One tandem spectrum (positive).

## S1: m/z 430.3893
+++ (>20%) at m/z 116.968	120.081 [C8H10N+]	174.149 [C9H20NO2+]	195.036	237.083	297.279 [C19H37O2+]	430.389 [precursor].
++ (5-20%) at m/z 57.071 [C4H9+]	71.086 [C5H11+]	85.102 [C6H13+]	90.055 [C3H8NO2+]	95.086 [C7H11+]	98.097 [C6H12N+]	166.086.
Result: Likely formula C25H51NO4 ([M+H]+, ion C25H52NO4+). This scan alone may not settle the call. tR 5.8 min.
Chance of each structure for C25H51NO4 [M+H]+: CCCCCCCCCCCCCCCC(=O)OC(C)CN(CC(C)O)CC(C)O (in silico): 12%; none of these: 88%

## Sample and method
Organism: Homo sapiens
Mass spectrometer: Q-Exactive MS
Study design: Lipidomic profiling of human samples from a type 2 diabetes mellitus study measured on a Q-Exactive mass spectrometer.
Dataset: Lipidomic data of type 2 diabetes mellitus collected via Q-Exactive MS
